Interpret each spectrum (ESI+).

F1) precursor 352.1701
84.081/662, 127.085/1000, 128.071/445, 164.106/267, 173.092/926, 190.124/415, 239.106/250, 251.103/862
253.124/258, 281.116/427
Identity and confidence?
Fragments with one fitting formula: 84.081 C5H10N+. Commonly read as 84.081 (lysine or pipecolate immonium), though other structures fit. Formula candidates: C14H30N3O3S2+, score 0.09. Retention time: 378 s.

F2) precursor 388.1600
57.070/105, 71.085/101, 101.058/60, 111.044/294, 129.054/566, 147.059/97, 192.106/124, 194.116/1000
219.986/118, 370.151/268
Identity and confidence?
Precursor loses H2O to 370.151. Fragments with one fitting formula: 71.085 C5H11+, 57.070 C4H9+. Formula candidates: C14H30NO9S+, score 0.22. Retention time: 378 s.

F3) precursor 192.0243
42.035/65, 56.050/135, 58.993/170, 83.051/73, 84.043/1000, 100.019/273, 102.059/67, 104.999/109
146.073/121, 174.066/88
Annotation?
No confident match or formula. Retention time: 379 s.

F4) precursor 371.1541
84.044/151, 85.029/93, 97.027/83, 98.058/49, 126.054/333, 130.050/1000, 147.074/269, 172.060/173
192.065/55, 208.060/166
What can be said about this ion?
Likely O=C(O)CCCC(NCCC(=O)NC(Cc1cnc[nH]1)C(=O)O)C(=O)O or a close isomer (C15H22N4O7, [M+H]+). Likely class: Peptidomimetics. This scan alone may not settle the call. Confidence 0.72. Retention time: 379 s.
Possible structures for C15H22N4O7 [M+H]+ (probability): O=C(O)CCCC(NCCC(=O)NC(Cc1cnc[nH]1)C(=O)O)C(=O)O 0.15; something else 0.85
Peak formulas, by exact mass: 84.044 C4H6NO+; 85.029 C4H5O2+; 97.027 C5H5O2+; 126.054 C6H8NO2+; 130.050 C5H8NO3+; 147.074 C5H11N2O3+; 172.060 C7H10NO4+; 192.065 C10H10NO3+; 208.060 C10H10NO4+

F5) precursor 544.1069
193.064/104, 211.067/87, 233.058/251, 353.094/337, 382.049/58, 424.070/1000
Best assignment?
Formula candidates: C22H26NO13S+, score 0.09. Retention time: 379 s.

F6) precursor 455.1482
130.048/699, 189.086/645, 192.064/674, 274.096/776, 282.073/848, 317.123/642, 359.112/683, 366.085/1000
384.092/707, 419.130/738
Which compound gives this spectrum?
Precursor loses 2 H2O to 419.130. Retention time: 380 s.

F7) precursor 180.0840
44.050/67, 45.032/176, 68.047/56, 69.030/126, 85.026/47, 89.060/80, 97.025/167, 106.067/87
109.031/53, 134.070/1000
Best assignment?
Fragments with one fitting formula: 45.032 C2H5O+, 44.050 C2H6N+. Retention time: 381 s.

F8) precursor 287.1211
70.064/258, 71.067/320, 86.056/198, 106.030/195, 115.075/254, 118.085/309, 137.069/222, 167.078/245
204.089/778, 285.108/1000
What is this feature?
Fragments with one fitting formula: 118.085 C5H12NO2+, 70.064 C4H8N+. Commonly read as 70.064 (proline immonium), though other structures fit. Retention time: 381 s.

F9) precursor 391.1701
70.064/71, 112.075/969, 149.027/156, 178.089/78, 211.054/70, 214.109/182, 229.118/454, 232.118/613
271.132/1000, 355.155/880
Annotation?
Precursor loses C6H10O5 to 229.118. Fragments with one fitting formula: 70.064 C4H8N+. Retention time: 381 s.

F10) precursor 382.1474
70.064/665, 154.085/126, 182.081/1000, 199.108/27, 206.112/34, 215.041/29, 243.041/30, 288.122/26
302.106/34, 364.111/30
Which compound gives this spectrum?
Fragments with one fitting formula: 70.064 C4H8N+. Commonly read as 70.064 (proline immonium), though other structures fit. Retention time: 382 s.

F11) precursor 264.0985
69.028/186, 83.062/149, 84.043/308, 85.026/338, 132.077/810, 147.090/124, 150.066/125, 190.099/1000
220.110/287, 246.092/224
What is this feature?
Precursor loses CO2 to 220.110, C2H2O3 to 190.099. Fragments with one fitting formula: 83.062 C4H7N2+. Retention time: 383 s.

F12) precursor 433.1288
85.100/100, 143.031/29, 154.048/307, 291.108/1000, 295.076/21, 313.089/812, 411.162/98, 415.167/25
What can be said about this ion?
[M+Na]+ of C17H22N4O8; best candidate, uncertain: COc1nc2c(c(=O)n1C)N(C(C)=O)C1C(N2)OCC(OC(C)=O)C1OC(C)=O. Confidence 0.54. Retention time: 383 s.
Possible structures for C17H22N4O8 [M+Na]+ (probability): COc1nc2c(c(=O)n1C)N(C(C)=O)C1C(N2)OCC(OC(C)=O)C1OC(C)=O 0.54; something else 0.46
Peak formulas, by exact mass: 85.100 C6H13+

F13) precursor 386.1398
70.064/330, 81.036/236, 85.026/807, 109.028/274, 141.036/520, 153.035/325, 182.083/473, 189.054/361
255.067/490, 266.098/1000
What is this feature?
Fragments with one fitting formula: 70.064 C4H8N+. Commonly read as 70.064 (proline immonium), though other structures fit. Formula candidates: C21H21FNO5+, score 0.15. Retention time: 384 s.

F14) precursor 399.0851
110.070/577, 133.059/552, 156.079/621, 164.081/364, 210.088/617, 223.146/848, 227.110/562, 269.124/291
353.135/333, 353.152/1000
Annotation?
Unassigned. Retention time: 384 s.

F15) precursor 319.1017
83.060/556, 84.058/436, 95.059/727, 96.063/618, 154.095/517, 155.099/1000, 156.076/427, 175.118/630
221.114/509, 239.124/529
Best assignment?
Ion C10H18N2NaO8+, likely [M+Na]+ of C10H18N2O8; structure open. What was isolated is the M+2 isotope of that ion. Confidence 0.74. Retention time: 384 s.

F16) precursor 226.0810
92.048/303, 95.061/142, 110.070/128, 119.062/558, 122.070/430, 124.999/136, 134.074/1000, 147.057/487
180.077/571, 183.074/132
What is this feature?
Ion C9H12N3O4+, likely [M+H]+ of C9H11N3O4; structure open. Confidence 0.89. Retention time: 385 s.
Possible structures for C9H11N3O4 [M+H]+ (probability): 3-[(3S)-3-amino-3-carboxypropyl]pyrazine-2-carboxylic acid, NC(CCc1nccnc1C(=O)O)C(=O)O 0.09; 2-[5-(2-aminoethyl)-1H-imidazol-2-yl]but-2-enedioic acid, NCCc1cnc(C(=CC(=O)O)C(=O)O)[nH]1 0.03; something else 0.88
Peak formulas, by exact mass: 92.048 C6H6N+; 95.061 C5H7N2+; 110.070 C5H8N3+; 119.062 C7H7N2+; 122.070 C6H8N3+; 124.999 C4HN2O3+; 180.077 C8H10N3O2+ (loss of CH2O2); 183.074 C8H11N2O3+ (loss of HNCO)

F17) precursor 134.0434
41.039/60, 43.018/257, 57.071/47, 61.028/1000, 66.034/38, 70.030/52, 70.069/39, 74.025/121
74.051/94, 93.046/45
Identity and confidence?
Ion C4H8NO4+, likely [M+H]+ of C4H7NO4; structure open. Confidence 0.88. Retention time: 385 s.
Possible structures for C4H7NO4 [M+H]+ (probability): Aspartic acid, NC(CC(=O)O)C(=O)O 0.18; carbamoyloxymethyl acetate, CC(=O)OCOC(N)=O 0.12; 2-acetyloxy-2-aminoacetic acid, CC(=O)OC(N)C(=O)O 0.09; 2-(acetyloxyamino)acetic acid, CC(=O)ONCC(=O)O 0.04; 5-nitroso-1,4-dioxan-2-ol, O=NC1COC(O)CO1 0.04; something else 0.53
Peak formulas, by exact mass: 41.039 C3H5+ (loss of CH3NO4); 43.018 C2H3O+ (loss of C2H5NO3); 61.028 C2H5O2+ (loss of C2H3NO2); 74.025 C2H4NO2+ (loss of C2H4O2)

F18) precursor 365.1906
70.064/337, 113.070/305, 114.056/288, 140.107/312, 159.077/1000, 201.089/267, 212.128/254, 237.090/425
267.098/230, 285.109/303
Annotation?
Fragments with one fitting formula: 114.056 C5H8NO2+, 70.064 C4H8N+. Commonly read as 70.064 (proline immonium), though other structures fit. Retention time: 386 s.

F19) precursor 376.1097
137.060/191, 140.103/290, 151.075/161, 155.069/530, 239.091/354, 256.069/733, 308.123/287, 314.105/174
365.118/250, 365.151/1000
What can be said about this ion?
Ion C12H23KN3O8+, likely [M+K]+ of C12H23N3O8; structure open. Likely class: Carboxylic acids and derivatives. Another ion of the same compound would help confirm this. Confidence 0.89. Retention time: 386 s.
Peak formulas, by exact mass: 137.060 C8H9O2+; 151.075 C9H11O2+; 155.069 C8H11O3+; 256.069 C8H15KN3O4+

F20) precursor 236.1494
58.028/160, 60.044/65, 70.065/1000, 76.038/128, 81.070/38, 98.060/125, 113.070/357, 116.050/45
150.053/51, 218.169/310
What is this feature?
Fragments with one fitting formula: 76.038 C2H6NO2+, 70.065 C4H8N+, 60.044 C2H6NO+, 58.028 C2H4NO+. Commonly read as 70.065 (proline immonium), though other structures fit. Retention time: 386 s.

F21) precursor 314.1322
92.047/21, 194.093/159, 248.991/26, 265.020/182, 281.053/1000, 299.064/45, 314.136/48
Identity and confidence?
Reads as siloxane background ion. Confidence 0.95. Retention time: 386 s.

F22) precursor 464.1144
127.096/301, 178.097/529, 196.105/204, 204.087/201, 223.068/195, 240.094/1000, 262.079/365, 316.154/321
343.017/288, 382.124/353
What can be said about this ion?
Unknown. Retention time: 386 s.

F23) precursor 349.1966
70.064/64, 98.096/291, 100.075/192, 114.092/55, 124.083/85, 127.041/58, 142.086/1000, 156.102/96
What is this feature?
Fragments with one fitting formula: 114.092 C6H12NO+, 98.096 C6H12N+, 70.064 C4H8N+. Formula candidates: C15H29N2O7+, score 0.14. Retention time: 387 s.

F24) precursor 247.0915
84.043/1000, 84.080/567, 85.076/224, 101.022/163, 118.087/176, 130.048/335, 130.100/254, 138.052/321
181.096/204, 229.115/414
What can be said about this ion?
Tentative composition C9H15N2O6+. Likely class: Carboxylic acids and derivatives. Confidence 0.55. Retention time: 388 s.
Possible structures for C9H14N2O6 [M+H]+ (probability): succinylglutamine, NC(=O)CCC(NC(=O)CCC(=O)O)C(=O)O 0.22; 2-[(4-amino-4-oxobutanoyl)amino]pentanedioic acid, NC(=O)CCC(=O)NC(CCC(=O)O)C(=O)O 0.08; 2-[(2-acetamidoacetyl)amino]pentanedioic acid, CC(=O)NCC(=O)NC(CCC(=O)O)C(=O)O 0.05; something else 0.65
Peak formulas, by exact mass: 84.043 C4H6NO+; 84.080 C5H10N+; 85.076 C4H9N2+; 101.022 C4H5O3+; 118.087 C5H12NO2+; 130.048 C5H8NO3+

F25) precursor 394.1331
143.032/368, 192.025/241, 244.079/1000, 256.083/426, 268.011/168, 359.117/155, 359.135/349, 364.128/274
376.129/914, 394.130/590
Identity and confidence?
Formula candidates: C19H19F3N3O3+, score 0.22. Retention time: 390 s.

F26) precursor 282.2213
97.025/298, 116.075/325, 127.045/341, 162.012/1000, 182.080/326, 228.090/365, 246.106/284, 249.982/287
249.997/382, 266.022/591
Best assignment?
Unassigned. Retention time: 392 s.

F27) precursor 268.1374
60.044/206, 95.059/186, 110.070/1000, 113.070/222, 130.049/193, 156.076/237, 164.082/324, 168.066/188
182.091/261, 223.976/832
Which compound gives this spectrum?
Fragments with one fitting formula: 60.044 C2H6NO+. Retention time: 393 s.

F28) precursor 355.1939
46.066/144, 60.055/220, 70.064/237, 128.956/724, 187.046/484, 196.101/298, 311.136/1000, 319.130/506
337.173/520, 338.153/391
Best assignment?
Fragments with one fitting formula: 70.064 C4H8N+, 46.066 C2H8N+. Commonly read as 70.064 (proline immonium), though other structures fit. Retention time: 393 s.

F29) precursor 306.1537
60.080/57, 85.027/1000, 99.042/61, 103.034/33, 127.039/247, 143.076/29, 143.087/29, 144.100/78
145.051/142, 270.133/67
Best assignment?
Likely the lipid CAR 6:1;O3 (C13H23NO7, [M+H]+). Confidence 0.83. Retention time: 393 s.
Peak formulas, by exact mass: 60.080 C3H10N+; 85.027 C4H5O2+; 99.042 C5H7O2+; 127.039 C6H7O3+; 144.100 C7H14NO2+; 270.133 C13H20NO5+ (loss of 2 H2O)

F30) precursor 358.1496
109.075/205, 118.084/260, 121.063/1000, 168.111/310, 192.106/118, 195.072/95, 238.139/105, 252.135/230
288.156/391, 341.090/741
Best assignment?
Fragments with one fitting formula: 118.084 C5H12NO2+. Retention time: 395 s.

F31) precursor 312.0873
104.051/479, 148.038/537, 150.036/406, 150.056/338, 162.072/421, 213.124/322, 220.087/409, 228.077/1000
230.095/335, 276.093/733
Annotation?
Precursor loses C6H10O5 to 150.036. Retention time: 396 s.

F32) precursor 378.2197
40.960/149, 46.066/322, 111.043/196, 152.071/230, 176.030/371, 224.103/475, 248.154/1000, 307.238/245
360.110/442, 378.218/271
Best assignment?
Fragments with one fitting formula: 46.066 C2H8N+. Retention time: 397 s.

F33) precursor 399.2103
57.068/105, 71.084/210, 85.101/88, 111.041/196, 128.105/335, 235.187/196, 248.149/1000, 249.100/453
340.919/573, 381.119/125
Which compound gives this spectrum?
Fragments with one fitting formula: 85.101 C6H13+, 71.084 C5H11+. Retention time: 397 s.

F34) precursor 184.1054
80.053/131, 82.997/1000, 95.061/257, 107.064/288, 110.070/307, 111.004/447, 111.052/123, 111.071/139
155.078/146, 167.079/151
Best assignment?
Precursor loses NH3 to 167.079. Retention time: 397 s.

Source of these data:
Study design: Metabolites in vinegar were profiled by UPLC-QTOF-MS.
Preparation in this study: UPLC-QTOF-MS of vinegar, positive mode.
Run details: run type: pooled QC; method: positive mode UPLC-QTOF
Project: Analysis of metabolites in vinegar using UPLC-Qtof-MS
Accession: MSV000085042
